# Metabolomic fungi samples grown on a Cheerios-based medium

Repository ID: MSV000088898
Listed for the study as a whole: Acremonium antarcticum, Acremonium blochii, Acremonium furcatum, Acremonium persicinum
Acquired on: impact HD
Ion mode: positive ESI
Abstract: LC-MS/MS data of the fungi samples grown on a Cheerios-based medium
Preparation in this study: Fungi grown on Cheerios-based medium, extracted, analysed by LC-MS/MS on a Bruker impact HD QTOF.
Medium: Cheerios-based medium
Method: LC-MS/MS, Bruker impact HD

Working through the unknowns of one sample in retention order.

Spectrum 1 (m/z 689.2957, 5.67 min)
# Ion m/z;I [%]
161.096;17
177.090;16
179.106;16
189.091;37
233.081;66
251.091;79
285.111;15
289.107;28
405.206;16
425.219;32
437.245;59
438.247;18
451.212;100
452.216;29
Tentative formulas, best first: C39H45O11+ (score 0.46, explains 95%).

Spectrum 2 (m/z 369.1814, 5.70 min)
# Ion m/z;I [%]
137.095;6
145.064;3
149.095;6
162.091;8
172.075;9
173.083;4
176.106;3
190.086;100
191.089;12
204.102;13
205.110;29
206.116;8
Ion C21H25N2O4+, likely [M+H]+ of C21H24N2O4; structure open. Estimated probability 0.85.
Possible structures for C21H24N2O4 [M+H]+ (probability): 0.16 Mitraphylline, COC(=O)C1=COC(C)C2CN3CCC4(C(=O)Nc5ccccc54)C3CC12; 0.84 other
Peak assignments: 137.095 C9H13O+; 162.091 C10H12NO+; 172.075 C11H10NO+; 190.086 C11H12NO2+; 204.102 C12H14NO2+; 205.110 C12H15NO2+•

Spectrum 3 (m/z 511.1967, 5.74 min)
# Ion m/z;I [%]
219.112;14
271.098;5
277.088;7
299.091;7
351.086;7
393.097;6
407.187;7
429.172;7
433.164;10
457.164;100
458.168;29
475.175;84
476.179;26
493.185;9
Tentative formulas, best first: C29H27N4O5+ (score 0.17, explains 86%); C26H28FN4O6+ (score 0.17, explains 93%). Losses from the precursor: 2 H2O to 475.175, 3 H2O to 457.164.

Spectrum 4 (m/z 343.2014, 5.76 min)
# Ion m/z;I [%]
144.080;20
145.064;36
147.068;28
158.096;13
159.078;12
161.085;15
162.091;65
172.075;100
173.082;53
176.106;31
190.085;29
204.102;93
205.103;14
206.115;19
Ion C20H27N2O3+, likely [M+H]+ of C20H26N2O3; structure open. Estimated probability 0.81.
Peak assignments: 144.080 C10H10N+; 145.064 C10H9O+; 147.068 C9H9NO+•; 158.096 C11H12N+; 162.091 C10H12NO+; 172.075 C11H10NO+; 176.106 C11H14NO+; 190.085 C11H12NO2+; 204.102 C12H14NO2+

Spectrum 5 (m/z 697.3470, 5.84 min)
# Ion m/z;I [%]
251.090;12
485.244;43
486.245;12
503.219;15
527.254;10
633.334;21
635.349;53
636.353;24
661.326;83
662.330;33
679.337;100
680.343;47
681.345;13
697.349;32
Ion formula probably C41H49N2O8+. Estimated probability 0.56.
Peak assignments: 251.090 C13H15O5+; 527.254 C32H35N2O5+; 633.334 C40H45N2O5+ (loss of CH2O2 + H2O); 635.349 C40H47N2O5+ (loss of CH2O3); 661.326 C41H45N2O6+ (loss of 2 H2O); 679.337 C41H47N2O7+ (loss of H2O); 697.349 C41H49N2O8+ precursor

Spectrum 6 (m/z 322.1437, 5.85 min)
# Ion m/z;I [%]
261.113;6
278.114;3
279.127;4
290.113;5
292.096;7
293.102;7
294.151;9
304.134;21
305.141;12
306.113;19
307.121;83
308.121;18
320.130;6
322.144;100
Ion C20H20NO3+, likely [M+H]+ of C20H19NO3; structure open. Estimated probability 0.90.
Possible structures for C20H19NO3 [M+H]+ (probability): 0.23 Acronine, COc1cc2c(c3c1c(=O)c1ccccc1n3C)C=CC(C)(C)O2; 0.77 other
Peak assignments: 292.096 C18H14NO3+ (loss of C2H6); 304.134 C20H18NO2+ (loss of H2O); 305.141 C20H19NO2+•; 306.113 C19H16NO3+ (loss of CH4); 307.121 C19H17NO3+•; 322.144 C20H20NO3+ precursor

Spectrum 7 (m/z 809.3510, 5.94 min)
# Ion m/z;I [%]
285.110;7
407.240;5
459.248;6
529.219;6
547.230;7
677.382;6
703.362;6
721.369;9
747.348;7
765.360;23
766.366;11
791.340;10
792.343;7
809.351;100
Losses from the precursor: H2O to 791.340, CO2 to 765.360.

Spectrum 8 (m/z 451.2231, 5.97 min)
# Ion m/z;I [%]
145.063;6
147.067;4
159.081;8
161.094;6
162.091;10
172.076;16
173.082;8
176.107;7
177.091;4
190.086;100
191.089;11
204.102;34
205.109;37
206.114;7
Ion formula probably C26H31N2O5+. Estimated probability 0.79.
Peak assignments: 145.063 C10H9O+; 159.081 C11H11O+; 162.091 C10H12NO+; 172.076 C11H10NO+; 176.107 C11H14NO+; 177.091 C11H13O2+; 190.086 C11H12NO2+; 204.102 C12H14NO2+; 205.109 C12H15NO2+•

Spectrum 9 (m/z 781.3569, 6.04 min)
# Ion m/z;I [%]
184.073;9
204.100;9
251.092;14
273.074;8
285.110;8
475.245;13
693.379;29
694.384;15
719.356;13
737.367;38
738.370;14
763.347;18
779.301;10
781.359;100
Losses from the precursor: H2O to 763.347, CO2 to 737.367.

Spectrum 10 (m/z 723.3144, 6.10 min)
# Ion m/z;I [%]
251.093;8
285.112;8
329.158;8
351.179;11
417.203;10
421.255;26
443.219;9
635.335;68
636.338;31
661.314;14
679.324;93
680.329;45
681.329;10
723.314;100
Ion formula probably C41H48NaO10+. Estimated probability 0.53.
Peak assignments: 285.112 C17H17O4+; 329.158 C16H25O7+; 351.179 C19H27O6+; 421.255 C22H38NaO6+; 661.314 C40H46NaO7+ (loss of CH2O3); 679.324 C40H48NaO8+ (loss of CO2); 723.314 C41H48NaO10+ precursor

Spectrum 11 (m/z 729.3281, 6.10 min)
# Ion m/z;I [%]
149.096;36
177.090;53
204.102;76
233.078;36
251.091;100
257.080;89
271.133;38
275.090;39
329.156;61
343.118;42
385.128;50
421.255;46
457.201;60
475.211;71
Not annotated.

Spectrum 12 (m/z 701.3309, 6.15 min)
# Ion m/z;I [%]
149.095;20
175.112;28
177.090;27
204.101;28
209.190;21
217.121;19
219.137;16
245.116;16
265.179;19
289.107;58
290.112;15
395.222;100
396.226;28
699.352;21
Tentative formulas, best first: C40H44F3N4O4+ (score 0.54, explains 95%). The first would be C40H43F3N4O4 as [M+H]+. If C40H44F3N4O4+: fragment formulas: 245.116 C15H17O3+, 219.137 C14H19O2+, 217.121 C14H17O2+, 209.190 C14H25O+, 177.090 C11H13O2+.

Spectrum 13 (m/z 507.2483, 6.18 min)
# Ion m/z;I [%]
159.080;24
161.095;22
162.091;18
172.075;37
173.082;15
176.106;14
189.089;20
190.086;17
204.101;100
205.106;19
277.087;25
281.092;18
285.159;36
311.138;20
Ion C29H35N2O6+, likely [M+H]+ of C29H34N2O6; structure open. Estimated probability 0.72.
Peak assignments: 159.080 C11H11O+; 161.095 C11H13O+; 162.091 C10H12NO+; 172.075 C11H10NO+; 173.082 C11H11NO+•; 176.106 C11H14NO+; 190.086 C11H12NO2+; 204.101 C12H14NO2+; 277.087 C21H11N+•; 281.092 C16H13N2O3+; 285.159 C17H21N2O2+; 311.138 C18H19N2O3+

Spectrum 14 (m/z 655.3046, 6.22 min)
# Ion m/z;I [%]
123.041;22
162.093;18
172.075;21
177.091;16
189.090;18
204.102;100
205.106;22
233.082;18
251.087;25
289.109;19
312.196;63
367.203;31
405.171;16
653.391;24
No annotation.

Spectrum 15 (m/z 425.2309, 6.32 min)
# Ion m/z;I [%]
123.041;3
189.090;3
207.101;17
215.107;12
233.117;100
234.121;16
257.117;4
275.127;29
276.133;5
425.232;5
Ion C26H33O5+, likely [M+H]+ of C26H32O5; structure open. Estimated probability 0.88.
Peak assignments: 207.101 C12H15O3+; 215.107 C14H15O2+; 233.117 C14H17O3+; 257.117 C16H17O3+; 275.127 C16H19O4+; 425.232 C26H33O5+ precursor

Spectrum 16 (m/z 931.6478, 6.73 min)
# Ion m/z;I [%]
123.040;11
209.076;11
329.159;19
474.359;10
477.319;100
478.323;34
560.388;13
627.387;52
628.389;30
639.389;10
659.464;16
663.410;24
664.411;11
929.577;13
Ion C52H92NaO12+, likely [2M+Na]+ of C26H46O6; structure open. This ion alone may not settle the call. Estimated probability 0.84.
Peak assignments: 329.159 C16H25O7+; 627.387 C35H56NaO8+; 663.410 C37H59O10+

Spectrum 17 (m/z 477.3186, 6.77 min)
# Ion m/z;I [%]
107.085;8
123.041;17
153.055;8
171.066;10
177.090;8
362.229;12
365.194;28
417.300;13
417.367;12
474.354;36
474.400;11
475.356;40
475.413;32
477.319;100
Ion formula probably C26H46NaO6+. This scan alone may not settle the call.

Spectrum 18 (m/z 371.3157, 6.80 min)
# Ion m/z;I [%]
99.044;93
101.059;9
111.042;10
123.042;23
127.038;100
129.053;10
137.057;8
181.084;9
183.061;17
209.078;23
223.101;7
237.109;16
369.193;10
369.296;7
Ion formula probably C22H43O4+. Estimated probability 0.84.
Peak assignments: 99.044 C5H7O2+; 101.059 C5H9O2+; 127.038 C6H7O3+

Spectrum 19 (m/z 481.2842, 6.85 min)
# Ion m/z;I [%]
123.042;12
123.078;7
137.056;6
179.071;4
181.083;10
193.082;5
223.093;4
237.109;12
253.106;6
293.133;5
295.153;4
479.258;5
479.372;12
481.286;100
No annotation.

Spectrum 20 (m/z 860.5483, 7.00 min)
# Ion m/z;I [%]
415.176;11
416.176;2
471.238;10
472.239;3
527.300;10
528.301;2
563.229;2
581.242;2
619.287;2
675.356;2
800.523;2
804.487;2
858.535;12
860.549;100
Losses from the precursor: C4H8 to 804.487, C2H4O2 to 800.523.

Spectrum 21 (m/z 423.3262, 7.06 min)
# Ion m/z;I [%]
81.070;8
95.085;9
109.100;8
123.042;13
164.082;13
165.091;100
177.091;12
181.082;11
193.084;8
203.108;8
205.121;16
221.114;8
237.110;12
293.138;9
Ion formula probably C29H43O2+. The call may need more than this one scan. Estimated probability 0.73.
Peak assignments: 81.070 C6H9+; 95.085 C7H11+; 109.100 C8H13+; 164.082 C10H12O2+•; 165.091 C10H13O2+; 177.091 C11H13O2+; 205.121 C13H17O2+

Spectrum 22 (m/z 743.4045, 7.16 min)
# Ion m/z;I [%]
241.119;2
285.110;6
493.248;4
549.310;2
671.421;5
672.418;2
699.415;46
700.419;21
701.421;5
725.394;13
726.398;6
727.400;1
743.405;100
Losses from the precursor: H2O to 725.394, CO2 to 699.415.
